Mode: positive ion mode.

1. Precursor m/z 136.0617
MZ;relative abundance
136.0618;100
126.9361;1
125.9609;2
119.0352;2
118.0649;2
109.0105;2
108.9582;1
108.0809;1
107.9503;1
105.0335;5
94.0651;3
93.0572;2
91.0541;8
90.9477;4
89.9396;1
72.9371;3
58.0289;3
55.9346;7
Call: Composition C5H6N5+; not identified further. Retention 3.0 min.

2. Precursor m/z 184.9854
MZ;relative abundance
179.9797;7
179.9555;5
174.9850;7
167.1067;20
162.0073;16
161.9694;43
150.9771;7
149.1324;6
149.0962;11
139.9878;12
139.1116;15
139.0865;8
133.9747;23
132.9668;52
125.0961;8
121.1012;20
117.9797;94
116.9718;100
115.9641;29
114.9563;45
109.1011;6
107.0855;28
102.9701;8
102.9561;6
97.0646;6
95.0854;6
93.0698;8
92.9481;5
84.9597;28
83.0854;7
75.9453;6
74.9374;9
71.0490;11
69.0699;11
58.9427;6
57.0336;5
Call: Reads as inorganic or metal-containing ion. Retention 3.0 min.

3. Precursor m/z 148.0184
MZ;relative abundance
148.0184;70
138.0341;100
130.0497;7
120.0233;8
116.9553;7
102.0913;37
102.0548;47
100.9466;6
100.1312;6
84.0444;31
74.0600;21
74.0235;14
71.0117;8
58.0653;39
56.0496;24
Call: By mass alone: 74.0235 C2H4NO2+, 56.0496 C3H6N+. No confident formula. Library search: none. Retention 3.0 min.

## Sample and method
Species: Komagataella phaffii
Acquired on: Q Exactive HF
Preparation in this study: Acquity HSS T3 reverse phase column (2.1 x 150 mm, 1.8 um); A: water 0.1% formic acid, B: 95% acetonitrile; Q Exactive HF, DDA, positive mode.
Method: reverse phase, positive mode, DDA, Q Exactive HF
Data set: Komagataella phaffii metabolites RP ACN
Accession: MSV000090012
